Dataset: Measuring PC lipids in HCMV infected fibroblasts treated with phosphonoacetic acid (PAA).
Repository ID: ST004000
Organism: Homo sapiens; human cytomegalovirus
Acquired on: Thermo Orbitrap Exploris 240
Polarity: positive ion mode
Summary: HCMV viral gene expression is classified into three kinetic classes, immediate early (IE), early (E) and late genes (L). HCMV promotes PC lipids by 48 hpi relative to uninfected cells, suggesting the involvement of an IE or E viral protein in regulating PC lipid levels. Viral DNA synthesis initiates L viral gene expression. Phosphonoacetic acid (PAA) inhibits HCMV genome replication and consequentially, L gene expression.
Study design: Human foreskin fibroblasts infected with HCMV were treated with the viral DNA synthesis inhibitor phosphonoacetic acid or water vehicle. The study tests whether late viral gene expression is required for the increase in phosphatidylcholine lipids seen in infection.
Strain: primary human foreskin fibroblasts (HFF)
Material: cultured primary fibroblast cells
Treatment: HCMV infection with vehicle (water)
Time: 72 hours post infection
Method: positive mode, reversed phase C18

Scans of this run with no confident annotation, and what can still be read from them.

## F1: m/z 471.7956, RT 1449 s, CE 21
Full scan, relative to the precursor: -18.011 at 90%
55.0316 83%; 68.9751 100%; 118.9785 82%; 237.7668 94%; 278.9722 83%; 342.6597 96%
Reads as inorganic or metal-containing ion. Confidence 0.65.

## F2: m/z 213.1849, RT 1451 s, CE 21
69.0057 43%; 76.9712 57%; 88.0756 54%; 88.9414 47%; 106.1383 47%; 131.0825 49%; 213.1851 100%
Tentative composition C13H25O2+. Another ion of the same compound would help confirm this.

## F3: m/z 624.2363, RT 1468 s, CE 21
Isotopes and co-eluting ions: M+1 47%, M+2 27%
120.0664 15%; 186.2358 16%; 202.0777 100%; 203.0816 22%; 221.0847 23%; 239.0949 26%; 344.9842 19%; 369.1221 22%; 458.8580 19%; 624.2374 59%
Tentative formulas, best first: C30H37F3N3O6S+, score 0.19. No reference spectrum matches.
